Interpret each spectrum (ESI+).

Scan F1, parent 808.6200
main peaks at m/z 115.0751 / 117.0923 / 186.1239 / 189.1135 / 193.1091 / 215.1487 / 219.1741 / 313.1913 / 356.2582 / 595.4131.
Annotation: Low-mass fragments fit 117.0923 C6H13O2+. No confident formula. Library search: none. Retention 614 s.

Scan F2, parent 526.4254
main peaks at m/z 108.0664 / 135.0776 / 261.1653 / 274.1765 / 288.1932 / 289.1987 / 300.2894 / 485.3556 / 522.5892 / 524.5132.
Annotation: Best ion formula, uncertain: C34H56NO3+. A better scan would help confirm this. Retention 765 s.

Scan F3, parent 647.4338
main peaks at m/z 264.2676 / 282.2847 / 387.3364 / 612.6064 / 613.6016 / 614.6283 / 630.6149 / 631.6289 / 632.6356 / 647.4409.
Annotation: No confident formula. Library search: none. Retention 764 s.

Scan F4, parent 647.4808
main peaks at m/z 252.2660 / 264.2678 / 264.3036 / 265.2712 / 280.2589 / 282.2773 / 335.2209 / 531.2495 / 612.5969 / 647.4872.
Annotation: No confident formula. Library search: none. Retention 635 s.

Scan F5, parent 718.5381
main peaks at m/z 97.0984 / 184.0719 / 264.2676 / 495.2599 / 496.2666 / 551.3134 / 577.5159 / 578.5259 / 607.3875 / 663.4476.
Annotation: Composition C39H77NO8P+; not identified further. Much of the strong signal is not assigned to this ion. Retention 788 s.

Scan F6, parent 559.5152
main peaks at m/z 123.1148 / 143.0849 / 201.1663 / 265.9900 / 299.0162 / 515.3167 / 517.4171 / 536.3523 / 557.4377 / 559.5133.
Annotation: Best ion formula, uncertain: C34H68N2NaO2+. This ion alone may not settle the call. Much of the strong signal is not assigned to this ion. Retention 659 s.

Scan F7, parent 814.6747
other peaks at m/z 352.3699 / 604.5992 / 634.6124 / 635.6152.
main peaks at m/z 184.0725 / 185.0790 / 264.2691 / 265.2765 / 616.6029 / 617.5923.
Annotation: No confident formula. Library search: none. Retention 594 s.

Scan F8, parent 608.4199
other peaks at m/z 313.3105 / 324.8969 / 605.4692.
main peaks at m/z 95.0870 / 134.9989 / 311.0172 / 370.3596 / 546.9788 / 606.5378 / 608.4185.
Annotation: Best ion formula, uncertain: C38H55N3NaO2+. This ion alone may not settle the call. Retention 702 s.

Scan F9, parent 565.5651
other peaks at m/z 300.3080 / 565.5619 [C36H73N2O2+ (precursor)].
main peaks at m/z 281.2960 [C18H37N2+] / 282.2790 [C18H36NO+] / 283.2801 / 299.3050 [C18H39N2O+] / 309.3256 [C20H41N2+] / 310.3105 [C20H40NO+] / 311.3116 / 327.3362 [C20H43N2O+].
Annotation: [M+H]+ of C36H72N2O2; probably N-[2-(hexadecanoylamino)ethyl]octadecanamide, CCCCCCCCCCCCCCCCCC(=O)NCCNC(=O)CCCCCCCCCCCCCCC or a near isomer. Retention 612 s.
Ranked candidates for C36H72N2O2 [M+H]+: N-[2-(hexadecanoylamino)ethyl]octadecanamide, CCCCCCCCCCCCCCCCCC(=O)NCCNC(=O)CCCCCCCCCCCCCCC 0.72 | other 0.28

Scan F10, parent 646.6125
main peaks at m/z 105.0011 / 218.2062 / 262.2531 [C18H32N+] / 264.2673 [C18H34N+] / 265.2707 / 282.2834 / 320.7894 / 628.6047 [C42H78NO2+ loss of H2O] / 643.5314 / 646.6083 [C42H80NO3+ (precursor)].
Annotation: Likely the lipid Cer 42:3;O2 (C42H79NO3, [M+H]+). Retention 662 s.

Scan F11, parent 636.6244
main peaks at m/z 97.1073 / 107.0890 / 252.2647 / 264.2673 [C18H34N+] / 269.3297 / 282.2780 [C18H36NO+] / 283.2926 / 338.8708 / 600.6067 [C41H78NO+ loss of 2 H2O] / 634.5983.
Annotation: Likely the lipid Cer 41:1;O2 (C41H81NO3, [M+H]+). Retention 638 s.

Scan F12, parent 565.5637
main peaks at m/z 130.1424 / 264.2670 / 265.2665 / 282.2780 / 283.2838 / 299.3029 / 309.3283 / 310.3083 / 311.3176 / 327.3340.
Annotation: [M+H]+ of C36H72N2O2; a weak lead is N-[2-(hexadecanoylamino)ethyl]octadecanamide, CCCCCCCCCCCCCCCCCC(=O)NCCNC(=O)CCCCCCCCCCCCCCC or something close to it. Retention 676 s.

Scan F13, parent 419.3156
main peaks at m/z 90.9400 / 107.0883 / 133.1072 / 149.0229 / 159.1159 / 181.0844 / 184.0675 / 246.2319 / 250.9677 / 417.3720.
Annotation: Best ion formula, uncertain: C26H43O4+. Much of the strong signal is not assigned to this ion. Retention 605 s.

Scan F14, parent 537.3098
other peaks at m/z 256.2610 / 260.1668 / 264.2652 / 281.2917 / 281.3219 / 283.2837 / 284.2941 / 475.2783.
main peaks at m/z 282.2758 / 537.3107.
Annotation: Best ion formula, uncertain: C33H42N2NaO3+. This ion alone may not settle the call. Retention 572 s.

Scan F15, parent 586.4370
main peaks at m/z 243.0233 / 362.1914 / 418.2509 [C26H32N3O2+] / 474.3130 [C30H40N3O2+] / 475.3109 / 475.3958 [C34H51O+] / 476.3195 / 530.3108 / 530.3766 [C34H48N3O2+ loss of C4H8] / 531.3817.
Annotation: Best ion formula, uncertain: C38H56N3O2+. A better scan would help confirm this. Retention 703 s.

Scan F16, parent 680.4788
main peaks at m/z 495.2679 [C30H40O4P+] / 496.2690 / 551.3302 [C34H48O4P+] / 552.3279 [C33H47NO4P+] / 607.3933 [C38H56O4P+ loss of C4H11N] / 608.4014 / 609.3990 / 663.4527 [C42H64O4P+ loss of NH3] / 677.4005 / 678.4161.
Annotation: Best ion formula, uncertain: C42H67NO4P+. Retention 768 s.

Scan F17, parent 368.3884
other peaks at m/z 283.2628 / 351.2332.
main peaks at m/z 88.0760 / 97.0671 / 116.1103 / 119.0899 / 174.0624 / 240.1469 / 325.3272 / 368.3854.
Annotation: Best ion formula, uncertain: C24H50NO+. A better scan would help confirm this. Retention 704 s.

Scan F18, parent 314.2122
main peaks at m/z 130.0677 / 133.0476 / 146.0612 [C9H8NO+] / 147.0746 / 174.0613 / 175.0615 / 186.0534 [C11H8NO2+] / 188.0694 [C11H10NO2+] / 202.0856 [C12H12NO2+] / 314.2078.
Annotation: Ion C20H28NO2+, likely [M+H]+ of C20H27NO2; structure open. Retention 619 s.

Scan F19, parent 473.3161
main peaks at m/z 88.1207 / 124.0583 / 249.0690 / 250.0676 / 288.2390 / 305.1296 [C17H22O3P+] / 306.1261 / 361.1908 [C21H30O3P+] / 417.2559 [C25H38O3P+ loss of C4H8] / 471.3318.
Annotation: Ion C29H46O3P+, likely [M+H]+ of C29H45O3P; structure open. Class: Benzene and substituted derivatives. A better scan would help confirm this. Retention 586 s.
Ranked candidates for C29H45O3P [M+H]+: CC(C)(C)c1ccc(OP(C)(=O)Oc2ccc(C(C)(C)C)cc2C(C)(C)C)c(C(C)(C)C)c1 0.22 | bis(2,4-ditert-butylphenyl) methyl phosphite, COP(Oc1ccc(C(C)(C)C)cc1C(C)(C)C)Oc1ccc(C(C)(C)C)cc1C(C)(C)C 0.12 | Cc1cc(C(C)(C)C)c(OP(O)Oc2ccc(C(C)(C)C)cc2C(C)(C)C)c(C(C)(C)C)c1 0.10 | other 0.56

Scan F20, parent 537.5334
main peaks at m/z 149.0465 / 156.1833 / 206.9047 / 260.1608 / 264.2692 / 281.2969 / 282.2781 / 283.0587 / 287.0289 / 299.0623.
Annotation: Best ion formula, uncertain: C34H69N2O2+. A better scan would help confirm this. Much of the strong signal is not assigned to this ion. Retention 690 s.

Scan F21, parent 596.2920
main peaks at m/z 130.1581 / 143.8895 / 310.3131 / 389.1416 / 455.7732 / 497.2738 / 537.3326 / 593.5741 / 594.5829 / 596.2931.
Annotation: Low-mass fragments fit 130.1581 C8H20N+. No confident formula. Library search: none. Retention 572 s.

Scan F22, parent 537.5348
other peaks at m/z 122.9429 / 256.2641 [C16H34NO+] / 284.2839 / 284.3179 / 363.7944.
main peaks at m/z 281.2945 [C18H37N2+] / 282.2795 [C18H36NO+] / 283.2806 / 299.3052 [C18H39N2O+] / 300.3083.
Annotation: [M+H]+ of C34H68N2O2; a weak lead is N-[2-(hexadecanoylamino)ethyl]hexadecanamide, CCCCCCCCCCCCCCCC(=O)NCCNC(=O)CCCCCCCCCCCCCCC or something close to it. Retention 658 s.
Ranked candidates for C34H68N2O2 [M+H]+: N-[2-(hexadecanoylamino)ethyl]hexadecanamide, CCCCCCCCCCCCCCCC(=O)NCCNC(=O)CCCCCCCCCCCCCCC 0.63 | other 0.37

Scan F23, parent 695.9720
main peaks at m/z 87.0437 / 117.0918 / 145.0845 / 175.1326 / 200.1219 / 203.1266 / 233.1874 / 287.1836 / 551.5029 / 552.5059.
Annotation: Low-mass fragments fit 117.0918 C6H13O2+, 87.0437 C4H7O2+. No confident formula. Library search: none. Retention 589 s.

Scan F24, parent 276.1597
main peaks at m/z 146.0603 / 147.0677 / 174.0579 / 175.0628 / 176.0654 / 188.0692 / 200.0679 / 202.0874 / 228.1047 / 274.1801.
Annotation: Ion C16H22NO3+, likely [M+H]+ of C16H21NO3; structure open. Retention 607 s.

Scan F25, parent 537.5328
main peaks at m/z 79.0553 [C6H7+] / 97.0820 / 167.1536 [C10H19N2+] / 252.2605 / 264.2643 / 281.2936 [C18H37N2+] / 282.2784 [C18H36NO+] / 283.2824 / 299.3028 / 300.2878 [C18H38NO2+].
Annotation: Best ion formula, uncertain: C34H69N2O2+. A better scan would help confirm this. Retention 605 s.
Ranked candidates for C34H68N2O2 [M+H]+: N-[2-(hexadecanoylamino)ethyl]hexadecanamide, CCCCCCCCCCCCCCCC(=O)NCCNC(=O)CCCCCCCCCCCCCCC 0.28 | 2-hexyl-N-[2-(2-hexyldecanoylamino)ethyl]decanamide, CCCCCCCCC(CCCCCC)C(=O)NCCNC(=O)C(CCCCCC)CCCCCCCC 0.04 | other 0.68

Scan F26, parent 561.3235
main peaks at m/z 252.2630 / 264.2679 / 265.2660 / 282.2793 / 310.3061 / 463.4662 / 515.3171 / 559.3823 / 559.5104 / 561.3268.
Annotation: Neutral losses: CH2O2 to 515.3171. No confident formula. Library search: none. Retention 692 s.

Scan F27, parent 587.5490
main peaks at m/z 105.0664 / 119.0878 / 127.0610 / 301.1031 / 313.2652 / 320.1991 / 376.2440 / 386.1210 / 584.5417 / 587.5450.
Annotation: Best ion formula, uncertain: C36H72N2NaO2+. This ion alone may not settle the call. Retention 617 s.

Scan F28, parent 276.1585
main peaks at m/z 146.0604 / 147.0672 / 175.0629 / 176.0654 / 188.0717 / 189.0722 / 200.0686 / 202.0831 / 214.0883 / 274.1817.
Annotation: Ion C16H22NO3+, likely [M+H]+ of C16H21NO3; structure open. Much of the strong signal is not assigned to this ion. Retention 577 s.

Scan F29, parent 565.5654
other peaks at m/z 300.3123.
main peaks at m/z 281.2962 [C18H37N2+] / 282.2787 [C18H36NO+] / 283.2812 / 284.2905 / 299.3036 [C18H39N2O+] / 309.3286 [C20H41N2+] / 310.3103 [C20H40NO+] / 311.3164 / 327.3360 [C20H43N2O+].
Annotation: [M+H]+ of C36H72N2O2; probably N-[2-(hexadecanoylamino)ethyl]octadecanamide, CCCCCCCCCCCCCCCCCC(=O)NCCNC(=O)CCCCCCCCCCCCCCC or a near isomer. Retention 643 s.
Ranked candidates for C36H72N2O2 [M+H]+: N-[2-(hexadecanoylamino)ethyl]octadecanamide, CCCCCCCCCCCCCCCCCC(=O)NCCNC(=O)CCCCCCCCCCCCCCC 0.75 | other 0.25

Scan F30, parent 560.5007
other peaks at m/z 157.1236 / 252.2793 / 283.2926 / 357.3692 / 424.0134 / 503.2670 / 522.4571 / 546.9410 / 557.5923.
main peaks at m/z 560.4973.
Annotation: Composition C34H67NNaO3+; not identified further. This ion alone may not settle the call. Retention 752 s.

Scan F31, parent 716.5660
main peaks at m/z 252.2712 / 264.2682 [C18H34N+] / 265.2758 / 282.2761 / 506.4998 / 518.4887 / 536.5057 [C34H66NO3+] / 537.5030 [C38H65O+] / 577.5186 [C37H69O4+] / 578.5134 [C36H68NO4+].
Annotation: A weak lead: HexCer 34:1;O3, C40H77NO9, [M+H]+. Retention 636 s.

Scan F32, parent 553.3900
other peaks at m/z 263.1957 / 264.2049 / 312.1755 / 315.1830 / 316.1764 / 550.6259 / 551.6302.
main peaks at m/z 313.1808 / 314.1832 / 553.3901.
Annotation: Ion C30H58NaO5S+, likely [M+Na]+ of C30H58O5S; structure open. Retention 655 s.
Ranked candidates for C30H58O5S [M+Na]+: Didodecyl 3,3'-sulphinylbispropionate, CCCCCCCCCCCCOC(=O)CC[S+]([O-])CCC(=O)OCCCCCCCCCCCC 0.37 | other 0.63

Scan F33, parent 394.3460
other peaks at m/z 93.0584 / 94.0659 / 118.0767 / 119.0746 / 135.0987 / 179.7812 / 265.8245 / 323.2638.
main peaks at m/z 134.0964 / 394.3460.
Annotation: Composition C28H44N+; not identified further. A better scan would help confirm this. Retention 632 s.

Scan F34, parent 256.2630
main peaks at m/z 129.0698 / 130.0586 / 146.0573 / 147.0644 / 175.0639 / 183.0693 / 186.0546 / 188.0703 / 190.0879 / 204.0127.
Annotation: Best ion formula, uncertain: C16H34NO+. This ion alone may not settle the call. Much of the strong signal is not assigned to this ion. Retention 644 s.

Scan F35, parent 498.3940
other peaks at m/z 144.0805 [C10H10N+] / 159.0708 / 217.1125 / 223.8747 / 261.2071 / 269.2451 / 390.3391 [C25H44NO2+].
main peaks at m/z 135.0775 / 260.1633 [C16H22NO2+] / 261.1623 [C20H21+].
Annotation: Best ion formula, uncertain: C32H52NO3+. Retention 690 s.

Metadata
Source given for the study: Homo sapiens
Mass spectrometer: maXis
Study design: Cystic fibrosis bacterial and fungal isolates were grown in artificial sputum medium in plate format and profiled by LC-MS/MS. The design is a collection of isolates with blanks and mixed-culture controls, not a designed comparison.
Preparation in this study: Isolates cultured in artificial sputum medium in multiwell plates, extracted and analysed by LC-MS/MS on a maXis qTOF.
Material: culture
Medium: artificial sputum medium
Study: CF Strains ASM Media
MassIVE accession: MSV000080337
